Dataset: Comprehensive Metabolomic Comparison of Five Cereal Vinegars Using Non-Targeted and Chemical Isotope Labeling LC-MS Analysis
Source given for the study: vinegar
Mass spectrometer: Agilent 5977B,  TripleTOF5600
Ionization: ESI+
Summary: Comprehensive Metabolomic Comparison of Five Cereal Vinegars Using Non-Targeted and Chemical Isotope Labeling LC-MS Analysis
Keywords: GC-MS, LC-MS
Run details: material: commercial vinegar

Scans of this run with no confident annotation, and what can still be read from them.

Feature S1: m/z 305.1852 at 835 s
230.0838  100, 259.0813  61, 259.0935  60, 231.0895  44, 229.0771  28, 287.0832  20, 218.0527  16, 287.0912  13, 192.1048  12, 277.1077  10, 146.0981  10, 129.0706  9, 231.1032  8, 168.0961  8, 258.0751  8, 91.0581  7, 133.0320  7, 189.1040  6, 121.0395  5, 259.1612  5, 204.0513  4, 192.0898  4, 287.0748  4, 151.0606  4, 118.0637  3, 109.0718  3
Ion formula probably C17H25N2O3+. Some main peaks are unassigned, so the spectrum may be mixed.

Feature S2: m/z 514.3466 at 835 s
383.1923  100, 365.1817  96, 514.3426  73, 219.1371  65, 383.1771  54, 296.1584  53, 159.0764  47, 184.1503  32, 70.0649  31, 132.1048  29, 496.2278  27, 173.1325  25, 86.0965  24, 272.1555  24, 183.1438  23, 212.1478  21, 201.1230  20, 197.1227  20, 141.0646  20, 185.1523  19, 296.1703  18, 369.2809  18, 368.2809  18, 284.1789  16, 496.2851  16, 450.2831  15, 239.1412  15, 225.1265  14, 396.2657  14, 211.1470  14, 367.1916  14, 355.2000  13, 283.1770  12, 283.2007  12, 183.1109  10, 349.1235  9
By mass alone: 173.1325 C13H17+, 86.0965 C5H12N+, 70.0649 C4H8N+.

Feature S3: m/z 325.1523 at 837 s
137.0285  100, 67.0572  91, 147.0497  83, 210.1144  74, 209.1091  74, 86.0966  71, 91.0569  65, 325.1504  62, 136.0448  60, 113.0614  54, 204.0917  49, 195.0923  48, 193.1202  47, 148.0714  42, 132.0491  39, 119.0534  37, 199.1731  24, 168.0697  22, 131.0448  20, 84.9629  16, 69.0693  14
Ion formula probably C14H26KN2O4+. Another ion of the same compound would help confirm this.

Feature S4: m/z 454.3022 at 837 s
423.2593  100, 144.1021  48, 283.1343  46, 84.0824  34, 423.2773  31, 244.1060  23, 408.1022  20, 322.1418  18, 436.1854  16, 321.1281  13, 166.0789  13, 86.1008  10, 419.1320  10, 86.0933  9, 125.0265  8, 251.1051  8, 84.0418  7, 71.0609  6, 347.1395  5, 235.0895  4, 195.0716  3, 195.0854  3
Losses from the precursor: CH5N to 423.2593. By mass alone: 71.0609 C3H7N2+.

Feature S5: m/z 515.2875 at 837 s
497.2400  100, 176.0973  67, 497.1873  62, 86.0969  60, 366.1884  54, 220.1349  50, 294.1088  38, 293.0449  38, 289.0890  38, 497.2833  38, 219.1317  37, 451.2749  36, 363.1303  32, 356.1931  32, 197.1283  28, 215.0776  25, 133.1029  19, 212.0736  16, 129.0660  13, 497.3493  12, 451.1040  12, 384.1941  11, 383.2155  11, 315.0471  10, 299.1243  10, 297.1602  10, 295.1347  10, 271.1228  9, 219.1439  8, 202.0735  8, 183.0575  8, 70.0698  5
Losses from the precursor: CH2O2 + H2O to 451.2749. By mass alone: 86.0969 C5H12N+.

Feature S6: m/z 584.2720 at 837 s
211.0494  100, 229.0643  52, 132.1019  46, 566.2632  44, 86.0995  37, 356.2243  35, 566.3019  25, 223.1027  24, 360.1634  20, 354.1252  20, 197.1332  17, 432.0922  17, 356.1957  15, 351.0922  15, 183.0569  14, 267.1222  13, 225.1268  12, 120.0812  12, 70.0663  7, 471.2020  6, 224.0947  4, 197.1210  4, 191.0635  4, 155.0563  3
Losses from the precursor: H2O to 566.2632. By mass alone: 120.0812 C8H10N+, 70.0663 C4H8N+.

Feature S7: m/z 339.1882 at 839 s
339.1862  100 = C15H28N2NaO5+ precursor, 152.0678  41 = C6H11NNaO2+, 265.0811  27, 256.0331  27, 217.0741  25, 215.9714  25, 206.0782  24 = C9H13NNaO3+, 293.1570  21, 163.0388  21 = C9H7O3+, 215.1064  18 = C14H15O2+, 210.0386  18 = C7H9NNaO5+, 221.1161  12, 161.0680  11 = C7H10N2NaO+, 109.0747  9 = C4H10N2Na+, 249.0884  7, 208.0552  6, 81.0365  4
Likely formula C15H28N2O5 ([M+Na]+, ion C15H28N2NaO5+). Another ion of the same compound would help confirm this. Estimated probability 0.85.

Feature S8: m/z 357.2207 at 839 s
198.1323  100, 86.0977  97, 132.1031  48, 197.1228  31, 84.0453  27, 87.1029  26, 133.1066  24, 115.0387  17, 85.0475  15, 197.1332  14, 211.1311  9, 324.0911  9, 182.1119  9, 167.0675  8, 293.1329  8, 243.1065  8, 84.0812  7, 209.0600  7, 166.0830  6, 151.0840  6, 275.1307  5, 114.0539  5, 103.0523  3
Formula candidates: C18H33N2O3S+ (62% of fragment height). By mass alone: 132.1031 C6H14NO2+, 115.0387 C5H7O3+, 86.0977 C5H12N+, 84.0812 C5H10N+, 84.0453 C4H6NO+.

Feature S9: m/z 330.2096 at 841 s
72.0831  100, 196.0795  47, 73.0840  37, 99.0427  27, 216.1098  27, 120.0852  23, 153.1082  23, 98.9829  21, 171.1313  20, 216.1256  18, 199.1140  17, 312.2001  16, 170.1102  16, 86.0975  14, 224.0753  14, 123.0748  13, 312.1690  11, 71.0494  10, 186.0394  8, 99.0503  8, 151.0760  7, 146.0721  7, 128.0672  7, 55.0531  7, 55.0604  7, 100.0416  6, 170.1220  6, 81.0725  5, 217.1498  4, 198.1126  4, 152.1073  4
The ion is C16H29N2O5+. What was isolated is the M+1 isotope of that ion.

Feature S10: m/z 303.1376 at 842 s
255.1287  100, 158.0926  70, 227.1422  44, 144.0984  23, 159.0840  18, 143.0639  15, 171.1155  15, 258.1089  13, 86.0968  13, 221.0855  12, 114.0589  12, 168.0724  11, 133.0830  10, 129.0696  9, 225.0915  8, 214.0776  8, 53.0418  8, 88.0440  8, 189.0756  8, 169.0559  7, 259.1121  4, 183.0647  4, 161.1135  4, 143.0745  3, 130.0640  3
By mass alone: 129.0696 C10H9+, 86.0968 C5H12N+.

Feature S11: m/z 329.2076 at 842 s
72.0830  100, 99.0450  59 = C5H7O2+, 170.1180  53 = C9H16NO2+, 152.1081  20 = C9H14NO+, 198.1128  19 = C10H16NO3+, 71.0507  19, 98.9854  18, 132.1008  13 = C6H14NO2+, 55.0571  12, 86.0942  7, 180.1019  6 = C10H14NO2+, 311.1772  6, 86.1012  5, 216.9907  4, 175.0049  4, 215.1199  3, 159.1107  3
Likely formula C16H28N2O5 ([M+H]+, ion C16H29N2O5+). Estimated probability 0.86.
Structure candidates for C16H28N2O5 [M+H]+, most likely first: CC(=O)CCC(=O)NC(C(=O)NC(CC(C)C)C(=O)O)C(C)C (in silico): 17%; something else: 83%

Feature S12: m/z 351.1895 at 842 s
351.1874  100 = C16H28N2NaO5+ precursor, 238.1049  63 = C10H17NNaO4+, 139.0368  10 = C5H8NaO3+, 333.1570  7, 192.1020  5 = C11H14NO2+, 120.0775  4 = C6H11NNa+, 166.0782  4, 209.1291  4, 305.1399  3, 177.0552  3 = C10H9O3+, 237.1373  3, 236.0974  3, 86.1006  2, 305.1928  2, 164.0643  2, 154.0777  2, 237.1144  2
Likely formula C16H28N2O5 ([M+Na]+, ion C16H28N2NaO5+). Another ion of the same compound would help confirm this. Estimated probability 0.82.

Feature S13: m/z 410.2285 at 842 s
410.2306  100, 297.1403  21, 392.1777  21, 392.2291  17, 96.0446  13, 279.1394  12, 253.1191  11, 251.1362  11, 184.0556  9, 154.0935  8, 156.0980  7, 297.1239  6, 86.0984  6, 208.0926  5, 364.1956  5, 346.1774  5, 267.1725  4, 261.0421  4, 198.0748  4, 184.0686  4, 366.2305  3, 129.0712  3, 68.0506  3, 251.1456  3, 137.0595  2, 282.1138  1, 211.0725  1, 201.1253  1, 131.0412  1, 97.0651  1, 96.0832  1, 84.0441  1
By mass alone: 129.0712 C10H9+, 68.0506 C4H6N+.

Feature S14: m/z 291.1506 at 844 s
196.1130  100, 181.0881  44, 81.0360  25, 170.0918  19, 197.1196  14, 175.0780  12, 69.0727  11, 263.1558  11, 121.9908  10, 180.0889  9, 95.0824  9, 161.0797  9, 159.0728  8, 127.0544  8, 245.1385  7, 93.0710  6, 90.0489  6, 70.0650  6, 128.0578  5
Formula candidates: C19H19N2O+ (44% of fragment height). Losses from the precursor: CO to 263.1558. By mass alone: 127.0544 C10H7+, 93.0710 C7H9+, 70.0650 C4H8N+.

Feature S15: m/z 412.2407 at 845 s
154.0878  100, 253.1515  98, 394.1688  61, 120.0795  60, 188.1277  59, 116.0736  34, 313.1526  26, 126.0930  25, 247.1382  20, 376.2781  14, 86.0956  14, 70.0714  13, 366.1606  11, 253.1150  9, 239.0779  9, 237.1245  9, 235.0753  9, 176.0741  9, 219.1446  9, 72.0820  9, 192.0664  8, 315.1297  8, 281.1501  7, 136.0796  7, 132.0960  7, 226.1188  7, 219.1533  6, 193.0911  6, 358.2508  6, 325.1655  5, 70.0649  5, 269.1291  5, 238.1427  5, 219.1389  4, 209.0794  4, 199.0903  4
By mass alone: 86.0956 C5H12N+, 72.0820 C4H10N+.
